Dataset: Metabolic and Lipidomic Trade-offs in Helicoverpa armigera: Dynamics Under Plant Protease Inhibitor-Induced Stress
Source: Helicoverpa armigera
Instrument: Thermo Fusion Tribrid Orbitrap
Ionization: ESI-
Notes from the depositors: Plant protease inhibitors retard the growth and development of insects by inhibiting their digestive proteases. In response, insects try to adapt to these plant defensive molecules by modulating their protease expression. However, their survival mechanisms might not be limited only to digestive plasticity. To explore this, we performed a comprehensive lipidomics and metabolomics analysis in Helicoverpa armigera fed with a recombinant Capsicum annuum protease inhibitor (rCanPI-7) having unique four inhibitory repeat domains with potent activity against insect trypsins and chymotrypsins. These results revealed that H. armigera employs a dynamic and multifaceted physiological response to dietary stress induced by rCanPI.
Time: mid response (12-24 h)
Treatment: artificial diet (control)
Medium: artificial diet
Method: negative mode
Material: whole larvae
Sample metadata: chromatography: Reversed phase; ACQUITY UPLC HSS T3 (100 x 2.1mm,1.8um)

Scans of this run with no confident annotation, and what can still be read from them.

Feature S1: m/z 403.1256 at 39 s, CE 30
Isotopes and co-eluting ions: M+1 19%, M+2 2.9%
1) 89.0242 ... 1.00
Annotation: Tentative composition C17H23O11-.
Annotated peaks: 89.0242 C3H5O3-

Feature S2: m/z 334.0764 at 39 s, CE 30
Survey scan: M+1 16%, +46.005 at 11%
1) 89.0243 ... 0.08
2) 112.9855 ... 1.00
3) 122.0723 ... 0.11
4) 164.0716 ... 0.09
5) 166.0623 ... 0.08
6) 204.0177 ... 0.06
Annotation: Tentative composition C10H17NNaO10-. Another ion of the same compound would help confirm this.
Annotated peaks: 89.0243 C3H5O3- | 112.9855 C2H2NaO4- | 164.0716 C9H10NO2-

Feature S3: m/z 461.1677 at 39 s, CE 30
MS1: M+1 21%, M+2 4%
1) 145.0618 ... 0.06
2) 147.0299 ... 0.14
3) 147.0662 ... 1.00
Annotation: Tentatively CCC(C)(O)C(O)C(=O)OCc1ccc(OC2OC(CO)C(O)C(O)C2O)cc1 or a related isomer (C19H28O10, [M+HCOO]-).
Candidates for C19H28O10 [M+HCOO]-, with the chance of each: CCC(C)(O)C(O)C(=O)OCc1ccc(OC2OC(CO)C(O)C(O)C2O)cc1 19% | other 81%
Annotated peaks: 147.0299 C5H7O5- | 147.0662 C6H11O4-

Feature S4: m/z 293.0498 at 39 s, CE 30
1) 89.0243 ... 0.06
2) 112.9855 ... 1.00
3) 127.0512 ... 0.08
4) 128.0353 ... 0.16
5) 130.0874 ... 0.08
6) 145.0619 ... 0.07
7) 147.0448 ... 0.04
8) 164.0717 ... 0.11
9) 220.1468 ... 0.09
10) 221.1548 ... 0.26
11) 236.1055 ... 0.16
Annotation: Mass differences fit C6H12O6 to 112.9855. The spectrum may be mixed.

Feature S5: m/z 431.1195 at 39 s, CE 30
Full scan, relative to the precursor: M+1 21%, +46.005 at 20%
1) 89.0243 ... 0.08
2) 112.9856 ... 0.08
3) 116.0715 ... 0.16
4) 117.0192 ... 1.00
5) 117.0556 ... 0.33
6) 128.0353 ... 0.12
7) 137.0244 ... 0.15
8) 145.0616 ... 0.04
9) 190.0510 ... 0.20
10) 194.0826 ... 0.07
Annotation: Tentative composition C18H23O12-.
Annotated peaks: 89.0243 C3H5O3- | 117.0192 C4H5O4- | 117.0556 C5H9O3- | 137.0244 C7H5O3-

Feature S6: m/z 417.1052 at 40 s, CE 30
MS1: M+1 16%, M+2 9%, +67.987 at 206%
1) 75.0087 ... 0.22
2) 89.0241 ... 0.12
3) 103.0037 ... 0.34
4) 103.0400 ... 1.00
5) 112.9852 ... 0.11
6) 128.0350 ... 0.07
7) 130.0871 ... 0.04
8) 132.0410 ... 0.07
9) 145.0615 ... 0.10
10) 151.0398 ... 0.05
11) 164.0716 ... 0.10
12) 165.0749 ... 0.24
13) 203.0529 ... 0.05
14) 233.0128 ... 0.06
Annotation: Formula candidates: C18H17N4O8- (score 0.35, explains 87%).

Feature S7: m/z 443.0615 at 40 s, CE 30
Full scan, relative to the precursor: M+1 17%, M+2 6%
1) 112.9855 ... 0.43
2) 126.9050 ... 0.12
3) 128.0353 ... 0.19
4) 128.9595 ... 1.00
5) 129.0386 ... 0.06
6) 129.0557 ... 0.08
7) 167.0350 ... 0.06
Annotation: No annotation.

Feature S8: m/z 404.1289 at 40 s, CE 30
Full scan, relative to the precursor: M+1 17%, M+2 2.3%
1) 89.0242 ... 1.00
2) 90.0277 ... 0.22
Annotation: Tentative composition C17H23O11-. What was isolated is the M+1 isotope of that ion.

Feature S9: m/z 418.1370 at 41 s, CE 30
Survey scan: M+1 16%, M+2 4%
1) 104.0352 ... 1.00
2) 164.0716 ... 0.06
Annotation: No confident match or formula.

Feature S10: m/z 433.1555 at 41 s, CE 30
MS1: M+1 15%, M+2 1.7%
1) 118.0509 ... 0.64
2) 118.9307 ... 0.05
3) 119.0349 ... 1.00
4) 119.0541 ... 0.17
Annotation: Formula candidates: C20H25N4O5S- (score 0.47, explains 85%).

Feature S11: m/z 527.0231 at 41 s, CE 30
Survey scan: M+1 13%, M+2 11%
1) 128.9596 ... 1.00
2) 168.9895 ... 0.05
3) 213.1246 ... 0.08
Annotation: Reads as inorganic or metal-containing ion.

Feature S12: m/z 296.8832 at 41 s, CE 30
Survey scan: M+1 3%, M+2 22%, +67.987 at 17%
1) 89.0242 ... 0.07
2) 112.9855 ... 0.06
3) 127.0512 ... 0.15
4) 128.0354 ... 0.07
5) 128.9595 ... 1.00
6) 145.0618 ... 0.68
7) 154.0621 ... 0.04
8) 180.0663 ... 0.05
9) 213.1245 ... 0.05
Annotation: Unknown.

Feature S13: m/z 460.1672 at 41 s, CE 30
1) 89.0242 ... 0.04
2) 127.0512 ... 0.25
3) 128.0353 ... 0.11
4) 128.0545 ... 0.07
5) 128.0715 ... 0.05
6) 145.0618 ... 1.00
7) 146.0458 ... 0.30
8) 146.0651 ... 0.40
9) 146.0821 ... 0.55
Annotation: Unassigned.

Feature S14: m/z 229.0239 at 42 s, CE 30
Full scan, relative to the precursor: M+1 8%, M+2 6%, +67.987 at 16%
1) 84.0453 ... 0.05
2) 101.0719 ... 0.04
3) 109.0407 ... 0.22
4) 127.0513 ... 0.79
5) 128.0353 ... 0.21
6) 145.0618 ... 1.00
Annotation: Not annotated.

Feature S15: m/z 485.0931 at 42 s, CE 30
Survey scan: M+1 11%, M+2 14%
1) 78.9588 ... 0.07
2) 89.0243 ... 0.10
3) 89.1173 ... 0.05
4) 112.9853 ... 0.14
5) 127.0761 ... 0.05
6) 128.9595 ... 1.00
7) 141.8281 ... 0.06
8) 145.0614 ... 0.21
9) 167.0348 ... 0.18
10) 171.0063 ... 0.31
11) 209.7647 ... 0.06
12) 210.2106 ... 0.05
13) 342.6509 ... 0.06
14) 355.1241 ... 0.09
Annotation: Unknown.
